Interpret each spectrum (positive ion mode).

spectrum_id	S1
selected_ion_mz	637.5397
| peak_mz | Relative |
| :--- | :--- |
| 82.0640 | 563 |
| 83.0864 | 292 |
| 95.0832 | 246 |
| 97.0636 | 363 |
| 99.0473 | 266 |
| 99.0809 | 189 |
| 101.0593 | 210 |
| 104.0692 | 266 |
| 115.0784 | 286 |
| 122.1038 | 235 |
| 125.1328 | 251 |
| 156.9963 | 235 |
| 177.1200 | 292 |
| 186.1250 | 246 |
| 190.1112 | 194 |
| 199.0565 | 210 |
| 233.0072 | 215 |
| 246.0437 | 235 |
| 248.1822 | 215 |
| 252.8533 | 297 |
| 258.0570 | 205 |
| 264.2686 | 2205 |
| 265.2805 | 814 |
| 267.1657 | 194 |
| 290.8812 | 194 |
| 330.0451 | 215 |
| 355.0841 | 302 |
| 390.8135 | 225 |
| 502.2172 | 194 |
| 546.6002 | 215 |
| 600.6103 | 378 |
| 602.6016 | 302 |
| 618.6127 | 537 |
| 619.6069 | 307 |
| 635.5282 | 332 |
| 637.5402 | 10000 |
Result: Fragments with one fitting formula: 125.1328 C9H17+, 99.0809 C6H11O+, 83.0864 C6H11+. RT 9.7 min.

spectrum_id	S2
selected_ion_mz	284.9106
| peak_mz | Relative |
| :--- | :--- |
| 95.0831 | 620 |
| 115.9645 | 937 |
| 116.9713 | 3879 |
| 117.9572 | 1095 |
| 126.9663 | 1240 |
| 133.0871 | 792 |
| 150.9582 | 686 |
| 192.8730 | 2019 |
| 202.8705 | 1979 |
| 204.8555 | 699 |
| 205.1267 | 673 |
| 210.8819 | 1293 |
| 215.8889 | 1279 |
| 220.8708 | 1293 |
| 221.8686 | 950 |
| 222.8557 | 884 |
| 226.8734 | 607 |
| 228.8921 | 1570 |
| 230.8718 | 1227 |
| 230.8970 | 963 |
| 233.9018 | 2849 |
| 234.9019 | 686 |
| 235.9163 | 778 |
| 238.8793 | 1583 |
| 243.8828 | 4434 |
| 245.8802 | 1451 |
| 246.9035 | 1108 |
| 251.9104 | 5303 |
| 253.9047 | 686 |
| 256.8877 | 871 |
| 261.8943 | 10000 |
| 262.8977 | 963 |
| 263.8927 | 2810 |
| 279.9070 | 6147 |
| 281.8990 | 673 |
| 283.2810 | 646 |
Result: Reads as inorganic or metal-containing ion. Estimated probability 0.80. RT 9.7 min.

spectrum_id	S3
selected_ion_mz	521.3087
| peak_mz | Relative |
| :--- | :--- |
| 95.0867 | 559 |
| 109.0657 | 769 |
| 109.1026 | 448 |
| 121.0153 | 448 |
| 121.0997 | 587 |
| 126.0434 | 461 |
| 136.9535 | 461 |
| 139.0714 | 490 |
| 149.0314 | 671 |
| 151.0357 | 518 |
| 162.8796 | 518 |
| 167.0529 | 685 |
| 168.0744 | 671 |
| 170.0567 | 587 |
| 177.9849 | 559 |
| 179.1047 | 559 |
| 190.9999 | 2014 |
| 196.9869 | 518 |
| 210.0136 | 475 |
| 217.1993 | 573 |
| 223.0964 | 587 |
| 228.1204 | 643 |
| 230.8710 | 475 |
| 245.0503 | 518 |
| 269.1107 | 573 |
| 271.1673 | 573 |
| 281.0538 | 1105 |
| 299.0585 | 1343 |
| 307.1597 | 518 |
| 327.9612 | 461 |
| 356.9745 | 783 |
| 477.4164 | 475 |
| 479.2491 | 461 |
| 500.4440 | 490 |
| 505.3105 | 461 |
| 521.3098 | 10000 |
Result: Fragments with one fitting formula: 109.0657 C7H9O+. RT 9.7 min.

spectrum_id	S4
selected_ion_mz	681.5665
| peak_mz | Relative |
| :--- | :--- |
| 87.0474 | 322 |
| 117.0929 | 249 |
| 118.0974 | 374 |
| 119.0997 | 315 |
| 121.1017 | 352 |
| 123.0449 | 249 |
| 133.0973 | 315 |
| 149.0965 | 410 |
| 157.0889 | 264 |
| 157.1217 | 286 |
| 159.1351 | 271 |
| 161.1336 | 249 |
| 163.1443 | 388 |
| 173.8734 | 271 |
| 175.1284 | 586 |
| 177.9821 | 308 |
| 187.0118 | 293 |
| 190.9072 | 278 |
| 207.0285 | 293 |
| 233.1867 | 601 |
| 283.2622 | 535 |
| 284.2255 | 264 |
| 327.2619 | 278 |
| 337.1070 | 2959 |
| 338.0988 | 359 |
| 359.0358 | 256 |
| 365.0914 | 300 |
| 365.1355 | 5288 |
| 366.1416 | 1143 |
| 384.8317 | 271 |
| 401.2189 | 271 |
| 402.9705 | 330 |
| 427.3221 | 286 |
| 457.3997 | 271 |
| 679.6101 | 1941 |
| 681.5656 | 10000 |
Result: Fragments with one fitting formula: 149.0965 C10H13O+, 121.1017 C9H13+, 118.0974 C4H12N3O+. RT 9.5 min.

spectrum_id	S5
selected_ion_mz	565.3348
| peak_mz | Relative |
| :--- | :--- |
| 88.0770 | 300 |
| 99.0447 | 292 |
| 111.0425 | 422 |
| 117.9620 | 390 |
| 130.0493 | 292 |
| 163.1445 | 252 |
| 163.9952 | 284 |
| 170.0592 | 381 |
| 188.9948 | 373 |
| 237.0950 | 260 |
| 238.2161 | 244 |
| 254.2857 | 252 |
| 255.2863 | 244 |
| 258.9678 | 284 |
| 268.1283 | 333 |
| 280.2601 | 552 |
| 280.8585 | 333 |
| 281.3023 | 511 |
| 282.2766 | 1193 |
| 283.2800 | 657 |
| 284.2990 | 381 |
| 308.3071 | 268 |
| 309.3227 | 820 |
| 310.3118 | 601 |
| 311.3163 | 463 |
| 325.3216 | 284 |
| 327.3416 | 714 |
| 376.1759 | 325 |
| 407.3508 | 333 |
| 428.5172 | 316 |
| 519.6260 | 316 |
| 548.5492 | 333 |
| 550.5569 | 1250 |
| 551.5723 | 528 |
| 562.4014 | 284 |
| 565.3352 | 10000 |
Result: Fragments with one fitting formula: 130.0493 C5H8NO3+, 99.0447 C5H7O2+. RT 9.6 min.

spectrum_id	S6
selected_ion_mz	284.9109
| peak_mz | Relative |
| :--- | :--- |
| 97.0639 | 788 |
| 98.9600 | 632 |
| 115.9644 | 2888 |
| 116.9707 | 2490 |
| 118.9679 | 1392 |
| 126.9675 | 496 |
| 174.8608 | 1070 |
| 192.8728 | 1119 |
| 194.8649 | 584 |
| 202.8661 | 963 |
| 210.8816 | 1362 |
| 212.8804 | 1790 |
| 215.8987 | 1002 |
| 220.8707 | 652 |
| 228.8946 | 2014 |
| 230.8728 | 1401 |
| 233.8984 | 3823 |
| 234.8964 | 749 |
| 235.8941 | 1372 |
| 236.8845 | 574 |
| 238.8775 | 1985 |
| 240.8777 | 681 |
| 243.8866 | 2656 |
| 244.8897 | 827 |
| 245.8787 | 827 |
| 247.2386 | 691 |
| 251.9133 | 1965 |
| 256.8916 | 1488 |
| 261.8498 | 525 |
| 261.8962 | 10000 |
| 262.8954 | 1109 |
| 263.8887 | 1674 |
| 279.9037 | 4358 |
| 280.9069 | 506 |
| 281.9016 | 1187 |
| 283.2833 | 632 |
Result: Reads as inorganic or metal-containing ion. Estimated probability 0.80. RT 9.7 min.

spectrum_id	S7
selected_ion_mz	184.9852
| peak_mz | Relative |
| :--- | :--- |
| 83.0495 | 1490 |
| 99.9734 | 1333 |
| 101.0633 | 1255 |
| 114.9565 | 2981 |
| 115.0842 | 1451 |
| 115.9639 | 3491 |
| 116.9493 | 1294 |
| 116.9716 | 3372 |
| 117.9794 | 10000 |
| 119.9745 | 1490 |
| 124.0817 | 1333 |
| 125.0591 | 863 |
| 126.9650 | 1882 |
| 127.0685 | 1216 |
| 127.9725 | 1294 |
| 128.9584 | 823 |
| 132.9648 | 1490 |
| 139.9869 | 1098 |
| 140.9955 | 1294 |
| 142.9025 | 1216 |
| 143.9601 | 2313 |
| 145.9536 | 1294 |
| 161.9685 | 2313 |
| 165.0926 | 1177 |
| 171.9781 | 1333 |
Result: Reads as inorganic or metal-containing ion. A better scan would help confirm this. Estimated probability 0.75. RT 9.6 min.

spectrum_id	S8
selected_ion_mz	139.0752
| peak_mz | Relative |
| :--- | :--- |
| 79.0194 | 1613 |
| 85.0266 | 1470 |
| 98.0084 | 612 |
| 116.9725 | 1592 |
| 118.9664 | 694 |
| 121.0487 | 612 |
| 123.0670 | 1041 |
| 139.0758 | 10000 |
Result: Ion C8H11O2+, likely [M+H]+ of C8H10O2; structure open. RT 9.8 min.

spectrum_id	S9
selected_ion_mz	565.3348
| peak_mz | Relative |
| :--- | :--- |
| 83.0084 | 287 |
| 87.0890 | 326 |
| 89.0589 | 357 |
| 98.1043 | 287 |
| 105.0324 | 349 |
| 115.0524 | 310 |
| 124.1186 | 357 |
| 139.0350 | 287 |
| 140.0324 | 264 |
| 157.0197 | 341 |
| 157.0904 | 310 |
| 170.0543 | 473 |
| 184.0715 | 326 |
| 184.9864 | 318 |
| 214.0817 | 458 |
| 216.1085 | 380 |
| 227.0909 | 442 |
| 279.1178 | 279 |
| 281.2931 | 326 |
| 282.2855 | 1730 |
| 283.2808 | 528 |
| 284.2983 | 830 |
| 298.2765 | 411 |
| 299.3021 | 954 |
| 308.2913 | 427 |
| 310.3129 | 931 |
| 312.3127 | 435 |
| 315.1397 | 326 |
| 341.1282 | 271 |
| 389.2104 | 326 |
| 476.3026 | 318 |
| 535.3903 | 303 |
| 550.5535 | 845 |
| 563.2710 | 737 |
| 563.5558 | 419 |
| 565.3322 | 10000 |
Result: Fragments with one fitting formula: 89.0589 C4H9O2+. Often a marker: 89.0589 (polyethylene glycol unit); isomers are possible. RT 9.6 min.

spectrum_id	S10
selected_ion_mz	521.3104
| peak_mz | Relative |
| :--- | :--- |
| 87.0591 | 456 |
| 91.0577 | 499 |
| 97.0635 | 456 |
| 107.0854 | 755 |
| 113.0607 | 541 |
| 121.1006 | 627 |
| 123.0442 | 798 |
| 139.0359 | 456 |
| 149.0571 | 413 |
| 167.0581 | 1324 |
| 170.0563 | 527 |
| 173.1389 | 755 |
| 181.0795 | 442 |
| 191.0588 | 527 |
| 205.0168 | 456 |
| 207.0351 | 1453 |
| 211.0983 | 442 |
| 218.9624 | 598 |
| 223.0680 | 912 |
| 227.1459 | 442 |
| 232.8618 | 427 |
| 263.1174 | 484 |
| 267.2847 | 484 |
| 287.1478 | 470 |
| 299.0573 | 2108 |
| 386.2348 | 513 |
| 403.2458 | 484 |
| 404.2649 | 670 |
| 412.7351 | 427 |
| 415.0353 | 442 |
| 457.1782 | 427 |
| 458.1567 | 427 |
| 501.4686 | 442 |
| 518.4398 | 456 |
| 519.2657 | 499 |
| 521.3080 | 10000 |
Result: Fragments with one fitting formula: 173.1389 C7H17N4O+, 121.1006 C9H13+, 113.0607 C6H9O2+, 107.0854 C8H11+. RT 9.6 min.

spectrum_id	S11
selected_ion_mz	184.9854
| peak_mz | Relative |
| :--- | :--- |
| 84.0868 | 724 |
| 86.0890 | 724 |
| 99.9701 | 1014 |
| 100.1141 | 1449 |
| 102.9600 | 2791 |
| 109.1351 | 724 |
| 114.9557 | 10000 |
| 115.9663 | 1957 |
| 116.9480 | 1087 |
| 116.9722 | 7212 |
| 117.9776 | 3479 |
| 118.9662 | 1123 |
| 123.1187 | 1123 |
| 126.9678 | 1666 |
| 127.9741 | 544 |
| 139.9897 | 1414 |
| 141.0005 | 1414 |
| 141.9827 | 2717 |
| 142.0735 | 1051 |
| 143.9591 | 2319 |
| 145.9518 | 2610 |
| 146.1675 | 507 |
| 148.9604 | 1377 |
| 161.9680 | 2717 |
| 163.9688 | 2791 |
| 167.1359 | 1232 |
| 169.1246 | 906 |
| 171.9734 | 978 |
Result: Reads as inorganic or metal-containing ion. A better scan would help confirm this. Estimated probability 0.77. RT 9.7 min.

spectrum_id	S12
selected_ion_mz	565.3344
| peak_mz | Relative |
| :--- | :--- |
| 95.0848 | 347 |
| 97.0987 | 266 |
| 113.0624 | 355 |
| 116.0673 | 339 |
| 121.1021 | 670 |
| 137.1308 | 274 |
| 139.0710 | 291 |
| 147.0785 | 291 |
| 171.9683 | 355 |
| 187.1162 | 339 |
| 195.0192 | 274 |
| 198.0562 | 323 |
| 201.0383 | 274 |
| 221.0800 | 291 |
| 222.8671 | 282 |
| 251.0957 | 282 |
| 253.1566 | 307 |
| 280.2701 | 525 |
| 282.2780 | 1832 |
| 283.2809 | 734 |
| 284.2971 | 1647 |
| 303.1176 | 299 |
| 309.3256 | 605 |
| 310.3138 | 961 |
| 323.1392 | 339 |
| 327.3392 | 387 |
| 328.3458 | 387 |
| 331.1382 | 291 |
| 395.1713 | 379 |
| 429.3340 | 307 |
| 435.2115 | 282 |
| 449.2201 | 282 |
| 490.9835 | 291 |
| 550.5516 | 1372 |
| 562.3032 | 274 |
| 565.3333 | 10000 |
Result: Fragments with one fitting formula: 121.1021 C9H13+, 95.0848 C7H11+. RT 9.6 min.

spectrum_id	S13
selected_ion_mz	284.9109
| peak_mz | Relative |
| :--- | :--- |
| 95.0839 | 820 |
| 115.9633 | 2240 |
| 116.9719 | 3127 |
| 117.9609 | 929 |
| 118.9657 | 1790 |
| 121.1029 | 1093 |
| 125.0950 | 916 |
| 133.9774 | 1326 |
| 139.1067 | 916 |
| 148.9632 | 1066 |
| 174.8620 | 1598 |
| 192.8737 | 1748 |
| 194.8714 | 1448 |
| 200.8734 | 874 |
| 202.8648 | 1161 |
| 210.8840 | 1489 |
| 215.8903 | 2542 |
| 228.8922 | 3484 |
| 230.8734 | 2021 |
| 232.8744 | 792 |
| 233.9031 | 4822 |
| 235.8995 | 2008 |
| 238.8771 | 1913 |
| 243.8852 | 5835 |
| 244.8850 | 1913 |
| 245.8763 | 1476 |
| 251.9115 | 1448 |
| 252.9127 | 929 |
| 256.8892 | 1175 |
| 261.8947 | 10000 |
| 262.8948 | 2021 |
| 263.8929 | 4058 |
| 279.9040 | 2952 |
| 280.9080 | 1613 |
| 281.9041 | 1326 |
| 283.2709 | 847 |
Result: Reads as inorganic or metal-containing ion. A better scan would help confirm this. Estimated probability 0.78. RT 9.7 min.

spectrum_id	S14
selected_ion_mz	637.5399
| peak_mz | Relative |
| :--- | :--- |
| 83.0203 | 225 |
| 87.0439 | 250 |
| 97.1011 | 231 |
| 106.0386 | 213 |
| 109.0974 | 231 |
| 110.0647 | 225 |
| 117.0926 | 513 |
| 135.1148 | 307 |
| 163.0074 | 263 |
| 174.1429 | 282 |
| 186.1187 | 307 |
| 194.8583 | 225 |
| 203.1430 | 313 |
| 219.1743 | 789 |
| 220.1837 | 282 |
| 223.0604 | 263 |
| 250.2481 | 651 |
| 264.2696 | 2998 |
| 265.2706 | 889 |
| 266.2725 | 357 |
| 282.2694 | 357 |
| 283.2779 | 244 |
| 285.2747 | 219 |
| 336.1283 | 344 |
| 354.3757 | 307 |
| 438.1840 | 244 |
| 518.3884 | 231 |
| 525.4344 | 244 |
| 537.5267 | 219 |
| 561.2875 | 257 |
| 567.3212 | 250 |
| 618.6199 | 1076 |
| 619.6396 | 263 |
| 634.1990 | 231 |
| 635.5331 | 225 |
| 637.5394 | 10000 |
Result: Fragments with one fitting formula: 97.1011 C7H13+, 87.0439 C4H7O2+. RT 9.8 min.

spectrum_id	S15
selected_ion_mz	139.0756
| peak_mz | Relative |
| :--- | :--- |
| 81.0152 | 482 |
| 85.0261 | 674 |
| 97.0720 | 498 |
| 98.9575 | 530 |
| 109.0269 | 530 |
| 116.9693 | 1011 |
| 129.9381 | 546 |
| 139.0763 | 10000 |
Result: Ion C8H11O2+, likely [M+H]+ of C8H10O2; structure open. RT 9.8 min.

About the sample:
Acquired on: maXis
This injection: run type: blank
Dataset: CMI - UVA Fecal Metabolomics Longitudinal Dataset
Tags: CMI, GNPS, Fecal, Metabolomics
